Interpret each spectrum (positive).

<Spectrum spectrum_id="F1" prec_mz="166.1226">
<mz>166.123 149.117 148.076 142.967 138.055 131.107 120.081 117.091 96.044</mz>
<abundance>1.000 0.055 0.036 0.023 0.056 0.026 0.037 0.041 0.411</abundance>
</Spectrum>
Ion formula probably C10H16NO+. tR 1.5 min.
Fragment ions: m/z 96.044 C5H6NO+; m/z 120.081 C8H10N+; m/z 166.123 precursor

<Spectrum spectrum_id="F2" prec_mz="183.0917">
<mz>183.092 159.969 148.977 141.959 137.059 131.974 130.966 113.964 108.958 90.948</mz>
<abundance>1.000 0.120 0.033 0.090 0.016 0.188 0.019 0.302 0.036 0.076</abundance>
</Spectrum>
Reads as inorganic or metal-containing ion. tR 1.9 min.

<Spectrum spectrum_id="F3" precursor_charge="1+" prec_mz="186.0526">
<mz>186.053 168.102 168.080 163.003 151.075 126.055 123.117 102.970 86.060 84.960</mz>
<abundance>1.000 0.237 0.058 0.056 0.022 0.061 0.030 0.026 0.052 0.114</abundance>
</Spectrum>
Ion formula probably C9H9NNaO2+. Another ion of the same compound would help confirm this. tR 1.8 min.

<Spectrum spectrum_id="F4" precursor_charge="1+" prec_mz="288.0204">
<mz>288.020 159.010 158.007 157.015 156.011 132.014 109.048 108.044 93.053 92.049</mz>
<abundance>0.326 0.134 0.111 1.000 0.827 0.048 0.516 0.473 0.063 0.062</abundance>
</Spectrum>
[M+H]+ of C10H10ClN3O3S, probably Cc1onc(NS(=O)(=O)c2ccc(N)cc2)c1Cl. tR 2.2 min.
Fragment ions: m/z 92.049 C6H6N+; m/z 108.044 C6H6NO+; m/z 156.011 C6H6NO2S+; m/z 159.010 C6H7O3S+; m/z 288.020 precursor
Ranked candidates for C10H10ClN3O3S [M+H]+: 0.73 Cc1onc(NS(=O)(=O)c2ccc(N)cc2)c1Cl; 0.27 other

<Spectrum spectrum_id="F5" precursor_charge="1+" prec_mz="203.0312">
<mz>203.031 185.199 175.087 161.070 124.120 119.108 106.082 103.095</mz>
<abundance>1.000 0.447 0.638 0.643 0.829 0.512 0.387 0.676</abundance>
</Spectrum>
The ion is C9H8NaO4+. Another ion of the same compound would help confirm this. tR 1.5 min.

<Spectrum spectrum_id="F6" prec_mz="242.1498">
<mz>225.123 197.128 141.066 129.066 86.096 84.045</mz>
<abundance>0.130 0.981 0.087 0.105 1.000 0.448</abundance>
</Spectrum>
[M+H]+ of C11H19N3O3; a weak lead is CC(C)CC1NC(=O)C(CCC(N)=O)NC1=O or something close to it. Likely class: Carboxylic acids and derivatives. tR 1.3 min.
Fragment ions: m/z 84.045 C4H6NO+; m/z 86.096 C5H12N+; m/z 129.066 C5H9N2O2+; m/z 141.066 C6H9N2O2+; m/z 197.128 C10H17N2O2+; m/z 225.123 C11H17N2O3+
Ranked candidates for C11H19N3O3 [M+H]+: 0.63 CC(C)CC1NC(=O)C(CCC(N)=O)NC1=O; 0.03 3-(5-butan-2-yl-3,6-dioxopiperazin-2-yl)propanamide, CCC(C)C1NC(=O)C(CCC(N)=O)NC1=O (in silico); 0.34 other

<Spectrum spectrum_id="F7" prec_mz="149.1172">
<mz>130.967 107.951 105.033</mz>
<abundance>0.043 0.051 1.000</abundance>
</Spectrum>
The ion is C7H17O3+. A better scan would help confirm this. tR 1.6 min.

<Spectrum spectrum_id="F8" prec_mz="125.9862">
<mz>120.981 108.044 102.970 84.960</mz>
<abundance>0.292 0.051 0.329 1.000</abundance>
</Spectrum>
Likely calcium adduct ion: CaC3H4NO2+. tR 1.8 min.

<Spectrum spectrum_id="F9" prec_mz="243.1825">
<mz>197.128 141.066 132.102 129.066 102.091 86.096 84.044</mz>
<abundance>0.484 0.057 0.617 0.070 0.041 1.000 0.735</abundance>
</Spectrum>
Ranked ion formulas (unconfirmed): C11H23N4O2+ 0.20. Low-mass fragments fit 141.066 C6H9N2O2+, 129.066 C5H9N2O2+, 86.096 C5H12N+, 84.044 C4H6NO+. Commonly read as 86.096 (leucine or isoleucine immonium), 84.044 (glutamate or glutamine fragment), though other structures fit. tR 1.8 min.

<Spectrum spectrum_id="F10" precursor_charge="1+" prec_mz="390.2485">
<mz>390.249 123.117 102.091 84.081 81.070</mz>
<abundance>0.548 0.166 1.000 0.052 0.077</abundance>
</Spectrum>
C19H36NO7+; most likely C19H35NO7 as [M+H]+. No structure assigned. tR 1.6 min.
Fragment ions: m/z 81.070 C6H9+; m/z 84.081 C5H10N+; m/z 102.091 C5H12NO+; m/z 123.117 C9H15+; m/z 390.249 precursor

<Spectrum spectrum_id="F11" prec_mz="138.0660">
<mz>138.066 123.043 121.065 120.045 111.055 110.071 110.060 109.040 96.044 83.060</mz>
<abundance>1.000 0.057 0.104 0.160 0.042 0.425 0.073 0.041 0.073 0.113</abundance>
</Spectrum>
C6H8N3O+; most likely C6H7N3O as [M+H]+. No structure assigned. tR 1.6 min.
Fragment ions: m/z 83.060 C4H7N2+; m/z 96.044 C5H6NO+; m/z 109.040 C5H5N2O+; m/z 110.071 C5H8N3+; m/z 111.055 C5H7N2O+; m/z 123.043 C5H5N3O+•; m/z 138.066 precursor

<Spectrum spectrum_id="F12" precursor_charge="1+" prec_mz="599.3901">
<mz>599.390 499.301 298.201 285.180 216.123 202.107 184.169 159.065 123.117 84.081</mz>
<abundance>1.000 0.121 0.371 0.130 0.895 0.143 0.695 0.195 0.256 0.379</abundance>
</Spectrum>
Ion formula probably C31H55N2O9+. tR 2.0 min.
Fragment ions: m/z 84.081 C5H10N+; m/z 123.117 C9H15+; m/z 159.065 C7H11O4+; m/z 184.169 C11H22NO+; m/z 202.107 C9H16NO4+; m/z 216.123 C10H18NO4+; m/z 285.180 C14H25N2O4+; m/z 298.201 C16H28NO4+; m/z 499.301 C25H43N2O8+; m/z 599.390 precursor

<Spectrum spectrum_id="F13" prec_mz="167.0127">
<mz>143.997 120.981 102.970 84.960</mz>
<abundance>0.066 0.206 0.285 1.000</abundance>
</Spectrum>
Reads as inorganic or metal-containing ion. tR 1.6 min.

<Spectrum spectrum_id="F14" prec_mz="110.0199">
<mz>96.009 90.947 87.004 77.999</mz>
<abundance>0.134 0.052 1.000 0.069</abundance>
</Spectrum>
Likely magnesium adduct ion: MgC2H4N3O+. tR 1.4 min.

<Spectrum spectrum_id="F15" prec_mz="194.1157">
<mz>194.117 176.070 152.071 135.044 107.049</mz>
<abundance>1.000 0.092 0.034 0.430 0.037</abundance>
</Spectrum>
Low-mass fragments fit 152.071 C8H10NO2+, 107.049 C7H7O+. tR 2.1 min.

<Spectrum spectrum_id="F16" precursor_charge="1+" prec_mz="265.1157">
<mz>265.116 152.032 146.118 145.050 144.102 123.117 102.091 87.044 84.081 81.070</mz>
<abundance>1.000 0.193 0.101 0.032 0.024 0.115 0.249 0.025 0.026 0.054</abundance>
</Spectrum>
C11H18N2NaO4+; most likely C11H18N2O4 as [M+Na]+. No structure assigned. tR 1.8 min.
Fragment ions: m/z 81.070 C6H9+; m/z 84.081 C5H10N+; m/z 87.044 C4H7O2+; m/z 102.091 C5H12NO+; m/z 123.117 C9H15+; m/z 144.102 C7H14NO2+; m/z 145.050 C6H9O4+; m/z 146.118 C7H16NO2+; m/z 152.032 C5H7NNaO3+; m/z 265.116 precursor
Ranked candidates for C11H18N2O4 [M+Na]+: 0.10 Pyroglutamylleucine, CC(C)CC(NC(=O)C1CCC(=O)N1)C(=O)O; 0.07 CC(C)CC1NC(=O)C(CCC(=O)O)NC1=O; 0.05 PyroglutamylIsoleucine, CCC(C)C(NC(=O)C1CCC(=O)N1)C(=O)O; 0.78 other

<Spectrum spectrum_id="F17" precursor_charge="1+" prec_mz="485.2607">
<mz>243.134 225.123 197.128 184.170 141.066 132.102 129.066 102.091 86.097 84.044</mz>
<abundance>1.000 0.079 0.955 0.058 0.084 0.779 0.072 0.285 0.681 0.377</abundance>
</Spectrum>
Ion formula probably C22H37N4O8+. Likely class: Carboxylic acids and derivatives. tR 1.9 min.
Fragment ions: m/z 84.044 C4H6NO+; m/z 86.097 C5H12N+; m/z 102.091 C5H12NO+; m/z 129.066 C5H9N2O2+; m/z 132.102 C6H14NO2+; m/z 141.066 C6H9N2O2+; m/z 184.170 C11H22NO+; m/z 197.128 C10H17N2O2+; m/z 225.123 C11H17N2O3+; m/z 243.134 C11H19N2O4+

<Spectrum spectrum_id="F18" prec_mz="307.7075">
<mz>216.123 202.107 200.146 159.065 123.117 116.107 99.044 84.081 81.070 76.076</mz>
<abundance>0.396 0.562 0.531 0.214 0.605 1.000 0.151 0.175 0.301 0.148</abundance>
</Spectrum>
Low-mass fragments fit 99.044 C5H7O2+, 84.081 C5H10N+, 81.070 C6H9+, 76.076 C3H10NO+. Commonly read as 84.081 (lysine or pipecolate immonium), though other structures fit. tR 2.2 min.

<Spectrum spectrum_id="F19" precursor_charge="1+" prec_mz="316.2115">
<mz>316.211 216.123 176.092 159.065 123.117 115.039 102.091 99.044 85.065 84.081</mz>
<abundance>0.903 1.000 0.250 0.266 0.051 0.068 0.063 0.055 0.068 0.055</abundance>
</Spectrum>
Tentatively COC(=O)CCC(=O)OCCN1C(C)(C)CC(O)CC1(C)C (C16H29NO5, [M+H]+). tR 1.3 min.
Fragment ions: m/z 84.081 C5H10N+; m/z 85.065 C5H9O+; m/z 99.044 C5H7O2+; m/z 102.091 C5H12NO+; m/z 115.039 C5H7O3+; m/z 123.117 C9H15+; m/z 159.065 C7H11O4+; m/z 176.092 C7H14NO4+; m/z 216.123 C10H18NO4+; m/z 316.211 precursor
Ranked candidates for C16H29NO5 [M+H]+: 0.66 COC(=O)CCC(=O)OCCN1C(C)(C)CC(O)CC1(C)C; 0.06 C=C(CC(=O)OC)OOCCN1C(C)(C)CC(O)CC1(C)C; 0.03 COC(=O)CCC(=O)OCCN1C(C)(C)CCC(O)C1(C)C; 0.25 other

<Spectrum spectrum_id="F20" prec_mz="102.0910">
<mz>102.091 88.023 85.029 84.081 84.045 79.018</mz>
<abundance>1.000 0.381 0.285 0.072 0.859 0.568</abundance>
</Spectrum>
The ion is C5H12NO+. tR 1.7 min.

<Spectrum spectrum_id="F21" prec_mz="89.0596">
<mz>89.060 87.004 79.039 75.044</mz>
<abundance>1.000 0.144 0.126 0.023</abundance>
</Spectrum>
C4H9O2+; most likely C4H8O2 as [M+H]+. No structure assigned. tR 1.4 min.

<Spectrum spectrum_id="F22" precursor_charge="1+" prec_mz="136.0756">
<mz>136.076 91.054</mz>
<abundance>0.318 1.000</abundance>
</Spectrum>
The ion is C8H10NO+. A better scan would help confirm this. tR 1.5 min.
Fragment ions: m/z 91.054 C7H7+; m/z 136.076 precursor

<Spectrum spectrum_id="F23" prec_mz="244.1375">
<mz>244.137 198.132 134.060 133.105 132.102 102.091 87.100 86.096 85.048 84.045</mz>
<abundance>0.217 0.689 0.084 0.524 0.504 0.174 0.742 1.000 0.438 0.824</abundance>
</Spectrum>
Ion formula probably C11H19N2O4+. The selected precursor is its M+1 isotope peak. tR 1.8 min.

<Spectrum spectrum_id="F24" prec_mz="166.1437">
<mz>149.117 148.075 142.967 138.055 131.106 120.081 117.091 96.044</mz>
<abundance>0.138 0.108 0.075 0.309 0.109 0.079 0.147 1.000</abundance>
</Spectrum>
C7H20NO3+; most likely C7H16O3 as [M+NH4]+. No structure assigned. tR 1.5 min.

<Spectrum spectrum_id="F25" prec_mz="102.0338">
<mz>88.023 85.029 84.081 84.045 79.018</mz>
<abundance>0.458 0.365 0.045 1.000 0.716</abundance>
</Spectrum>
Unassigned. tR 1.5 min.

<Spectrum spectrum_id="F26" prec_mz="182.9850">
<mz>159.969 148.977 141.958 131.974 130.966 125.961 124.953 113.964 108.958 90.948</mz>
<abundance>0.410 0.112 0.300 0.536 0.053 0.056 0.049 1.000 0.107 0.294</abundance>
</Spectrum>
Reads as inorganic or metal-containing ion. tR 1.4 min.

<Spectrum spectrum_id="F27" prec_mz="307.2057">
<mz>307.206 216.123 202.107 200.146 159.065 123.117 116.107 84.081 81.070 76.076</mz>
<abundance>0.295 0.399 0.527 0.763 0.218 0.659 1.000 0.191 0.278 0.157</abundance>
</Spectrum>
Low-mass fragments fit 123.117 C9H15+, 116.107 C6H14NO+, 84.081 C5H10N+, 81.070 C6H9+, 76.076 C3H10NO+. Commonly read as 84.081 (lysine or pipecolate immonium), though other structures fit. tR 2.2 min.

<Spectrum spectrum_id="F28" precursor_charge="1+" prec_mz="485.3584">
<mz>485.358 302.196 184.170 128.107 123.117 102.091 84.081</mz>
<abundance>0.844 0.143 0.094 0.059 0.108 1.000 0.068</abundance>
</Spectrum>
[M+H]+ of C26H48N2O6, probably CC1(C)CC(OC(=O)CCC(=O)OC2CC(C)(C)N(CCO)C(C)(C)C2)CC(C)(C)N1CCO. Likely class: Piperidines. tR 1.4 min.
Fragment ions: m/z 84.081 C5H10N+ tetrahydropyridinium (piperidine type); m/z 102.091 C5H12NO+; m/z 123.117 C9H15+; m/z 128.107 C7H14NO+; m/z 184.170 C11H22NO+; m/z 302.196 C15H28NO5+; m/z 485.358 precursor
Ranked candidates for C26H48N2O6 [M+H]+: 0.72 CC1(C)CC(OC(=O)CCC(=O)OC2CC(C)(C)N(CCO)C(C)(C)C2)CC(C)(C)N1CCO; 0.04 CCON1C(C)(C)CC(OC(=O)CCC(=O)OC2CC(C)(C)N(OCC)C(C)(C)C2)CC1(C)C; 0.24 other

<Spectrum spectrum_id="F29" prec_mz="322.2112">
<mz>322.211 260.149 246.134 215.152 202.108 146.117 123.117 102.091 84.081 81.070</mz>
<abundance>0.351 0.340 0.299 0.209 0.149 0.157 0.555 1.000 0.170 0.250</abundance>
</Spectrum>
Low-mass fragments fit 146.117 C7H16NO2+, 123.117 C9H15+, 102.091 C5H12NO+, 84.081 C5H10N+, 81.070 C6H9+. Commonly read as 84.081 (lysine or pipecolate immonium), though other structures fit. tR 2.2 min.

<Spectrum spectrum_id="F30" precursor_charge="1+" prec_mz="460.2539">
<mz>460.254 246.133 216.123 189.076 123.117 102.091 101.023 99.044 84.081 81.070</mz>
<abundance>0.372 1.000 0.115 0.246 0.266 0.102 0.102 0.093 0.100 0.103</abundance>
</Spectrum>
C22H38NO9+; most likely C22H37NO9 as [M+H]+. No structure assigned. tR 2.1 min.
Fragment ions: m/z 81.070 C6H9+; m/z 84.081 C5H10N+; m/z 99.044 C5H7O2+; m/z 101.023 C4H5O3+; m/z 102.091 C5H12NO+; m/z 123.117 C9H15+; m/z 189.076 C8H13O5+; m/z 216.123 C10H18NO4+; m/z 246.133 C11H20NO5+; m/z 460.254 precursor
Ranked candidates for C22H37NO9 [M+H]+: 0.20 COC(=O)CCC(=O)OC1CC(C)(C)N(CCOC(=O)CCC(=O)OCCO)C(C)(C)C1 (in silico); 0.80 other

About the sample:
Sample origin: Homo sapiens
Acquired on: Q Exactive
Study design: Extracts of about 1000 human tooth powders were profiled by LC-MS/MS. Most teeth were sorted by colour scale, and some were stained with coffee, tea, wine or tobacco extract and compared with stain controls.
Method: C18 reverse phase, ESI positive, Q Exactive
Clinical group: no disease reported
Material: tooth powder
Extract: methanol-water (1:1)
Project: phase2 1000 teeth
